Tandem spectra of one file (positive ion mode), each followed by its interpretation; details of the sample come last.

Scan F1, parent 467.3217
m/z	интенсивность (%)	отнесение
100.1115	5	C6H14N+
209.1640	5	C12H21N2O+
210.1480	10	C12H20NO2+
223.1433	5	C12H19N2O2+
226.1905	6	C12H24N3O+
322.2467	6	C18H32N3O2+
340.2581	11	C18H34N3O3+
349.2220	5	C18H29N4O3+
350.2057	11	C18H28N3O4+
353.2897	7	C19H37N4O2+
431.2997	27	C24H39N4O3+ (loss of 2 H2O)
449.3103	94	C24H41N4O4+ (loss of H2O)
450.3134	5
467.3204	100	C24H43N4O5+ precursor
What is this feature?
C24H43N4O5+; most likely C24H42N4O5 as [M+H]+. No structure assigned. Retention 4.5 min.

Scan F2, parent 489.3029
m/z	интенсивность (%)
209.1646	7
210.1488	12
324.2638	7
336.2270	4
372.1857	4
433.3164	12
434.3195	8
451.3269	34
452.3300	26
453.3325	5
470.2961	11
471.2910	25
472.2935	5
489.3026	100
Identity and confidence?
Composition C24H42N4NaO5+; not identified further. Another ion of the same compound would help confirm this. Retention 4.5 min.

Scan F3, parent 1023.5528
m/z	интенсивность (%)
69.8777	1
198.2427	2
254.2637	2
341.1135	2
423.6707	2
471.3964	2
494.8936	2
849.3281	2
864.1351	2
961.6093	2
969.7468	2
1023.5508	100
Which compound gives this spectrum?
Composition C44H88NaO24+; not identified further. Another ion of the same compound would help confirm this. Retention 4.6 min.

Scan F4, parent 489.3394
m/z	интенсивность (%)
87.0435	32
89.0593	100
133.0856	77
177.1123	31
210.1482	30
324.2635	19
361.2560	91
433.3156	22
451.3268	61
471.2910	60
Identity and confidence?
Small ions: 133.0856 C6H13O3+, 89.0593 C4H9O2+, 87.0435 C4H7O2+. Retention 4.6 min.

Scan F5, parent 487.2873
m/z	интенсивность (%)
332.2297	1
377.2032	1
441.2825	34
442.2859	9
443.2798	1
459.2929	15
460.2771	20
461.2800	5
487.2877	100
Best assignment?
Neutral losses: HCN to 460.2771, CO to 459.2929, CH2O2 to 441.2825. Retention 5.5 min.

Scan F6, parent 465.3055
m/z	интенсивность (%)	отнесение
84.0803	5	C5H10N+
128.0701	3
194.1170	5	C11H16NO2+
210.1482	100	C12H20NO2+
211.1516	12
227.1748	5	C12H23N2O2+
228.1587	11	C12H22NO3+
255.1696	25	C13H23N2O3+
256.1729	4
337.2111	31	C18H29N2O4+
338.2142	6
354.2376	16	C18H32N3O4+
355.2410	3
382.2324	10	C19H32N3O5+ (loss of C5H9N)
Identity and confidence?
Tentative composition C24H41N4O5+. Retention 5.5 min.

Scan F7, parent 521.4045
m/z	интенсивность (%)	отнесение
166.1586	2	C11H20N+
168.1742	24	C11H22N+
207.0983	2
209.1642	8	C12H21N2O+
210.1482	5	C12H20NO2+
277.2261	2	C17H29N2O+
294.2533	6	C17H32N3O+
295.2367	4	C17H31N2O2+
336.2269	6	C18H30N3O3+
394.3416	7	C23H44N3O2+
435.3315	4	C24H43N4O3+ (loss of C5H10O)
453.3421	9	C24H45N4O4+ (loss of C5H8)
503.3941	19	C29H51N4O3+ (loss of H2O)
521.4031	100	C29H53N4O4+ precursor
Identity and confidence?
C29H53N4O4+; most likely C29H52N4O4 as [M+H]+. No structure assigned. Retention 6.3 min.

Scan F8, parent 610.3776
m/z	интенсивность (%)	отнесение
87.0435	100	C4H7O2+
89.0591	57	C4H9O2+ (*CCOCCO)
91.0537	77	C7H7+ benzyl/tropylium
107.0696	5	C4H11O3+ (*OCCOCCO)
113.0592	7	C6H9O2+
117.0689	5	C9H9+
117.0905	6	C6H13O2+
131.0696	30	C6H11O3+
133.0854	56	C6H13O3+ (*CCOCCOCCO)
175.0956	17	C8H15O4+
177.1114	11	C8H17O4+ (*CCOCCOCCOCCO)
184.0746	3
219.1245	3
610.3855	43
Annotation?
[M+NH4]+ of C29H52O12, probably OCCOCCOCCOCCOCCOCCOCCOCCOCCOCCOCCOCc1ccccc1. Retention 6.4 min.
Ranked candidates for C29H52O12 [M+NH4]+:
- OCCOCCOCCOCCOCCOCCOCCOCCOCCOCCOCCOCc1ccccc1, p=73%
- other, p=27%

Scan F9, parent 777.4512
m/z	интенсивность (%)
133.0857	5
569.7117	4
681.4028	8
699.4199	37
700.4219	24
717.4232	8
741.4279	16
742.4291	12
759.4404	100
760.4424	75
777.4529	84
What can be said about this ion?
Neutral losses: H2O to 759.4404, 2 H2O to 741.4279. Retention 6.9 min.

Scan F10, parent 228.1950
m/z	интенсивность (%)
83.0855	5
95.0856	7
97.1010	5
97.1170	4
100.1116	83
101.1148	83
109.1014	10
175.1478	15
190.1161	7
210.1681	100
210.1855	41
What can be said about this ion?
Composition C13H26NO2+; not identified further. This scan alone may not settle the call. Retention 8.3 min.

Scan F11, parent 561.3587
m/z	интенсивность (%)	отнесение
287.1446	1	C12H24NaO6+
345.1875	1	C15H30NaO7+
389.2495	2	C18H38NaO7+
390.2516	1
461.2702	12	C21H42NaO9+
462.2733	2
489.2968	1
561.3610	100	C27H54NaO10+ precursor
Identity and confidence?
Tentative composition C27H54NaO10+. Retention 8.4 min.

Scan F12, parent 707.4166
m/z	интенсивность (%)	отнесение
87.0416	1
103.0366	1
179.0499	1
184.0701	1
287.1418	1
345.1843	2
403.2264	1
443.2582	1
501.2987	1
563.3736	7	C27H56NaO10+
564.3760	2
635.3947	60	C30H60NaO12+ (loss of C3H4O2)
636.3984	18
707.4163	100	C33H64NaO14+ precursor
Best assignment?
C33H64NaO14+; most likely C33H64O14 as [M+Na]+. No structure assigned. Another ion of the same compound would help confirm this. Retention 8.6 min.

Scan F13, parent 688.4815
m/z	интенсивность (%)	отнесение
59.0495	13	C3H7O+
86.0817	8
97.8904	7
117.0903	10	C6H13O2+
131.0697	100	C6H11O3+
167.0838	8
221.1985	7
225.1180	7
301.8737	8
304.7293	8
344.2665	7
396.0937	7
494.8066	7
644.4947	7
Best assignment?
C33H70NO13+; most likely C33H66O13 as [M+NH4]+. No structure assigned. This scan alone may not settle the call. Retention 8.7 min.
Ranked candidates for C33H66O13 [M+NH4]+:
- CC(O)COC(C)COC(C)COC(C)COC(C)COC(C)COC(C)COC(C)COC(C)COC(C)COC(C)C(=O)O (in silico), p=11%
- CC(O)COC(C)COC(C)COC(C)COC(C)COC(C)COC(C)COC(C)COC(C)COC(C)COCCC(=O)O, p=6%
- other, p=83%

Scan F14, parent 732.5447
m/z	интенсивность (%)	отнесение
57.0339	5	C3H5O+
59.0465	10
59.0495	59	C3H7O+
87.0436	2
97.0641	2
99.0799	4	C6H11O+
101.0953	5	C6H13O+
115.0749	11	C6H11O2+
117.0904	100	C6H13O2+
135.1006	4
157.1211	4
158.1161	2
175.1320	23	C9H19O3+
233.1735	6	C12H25O4+
Which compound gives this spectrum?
[M+NH4]+ of C36H74O13, probably PPG (12), CC(O)COC(C)COC(C)COC(C)COC(C)COC(C)COC(C)COC(C)COC(C)COC(C)COC(C)COC(C)CO. Retention 9.0 min.
Ranked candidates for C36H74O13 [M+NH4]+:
- PPG (12), CC(O)COC(C)COC(C)COC(C)COC(C)COC(C)COC(C)COC(C)COC(C)COC(C)COC(C)COC(C)CO, p=88%
- other, p=12%

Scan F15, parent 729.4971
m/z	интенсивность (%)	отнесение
59.0468	9
59.0498	23	C3H7O+
73.9484	3
99.1159	5	C7H15+
103.0750	18	C5H11O2+
115.0753	3
117.0909	11	C6H13O2+
131.0697	100	C6H11O3+
256.8138	3
257.7809	3
293.9047	3
357.1467	9
427.1529	5
503.9951	3
Annotation?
Tentative composition C36H73O14+. This scan alone may not settle the call. Retention 9.0 min.

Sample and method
Source given for the study: environmental samples
MS platform: LTQ Orbitrap Elite
Material: sea spray aerosol on filter
Dataset: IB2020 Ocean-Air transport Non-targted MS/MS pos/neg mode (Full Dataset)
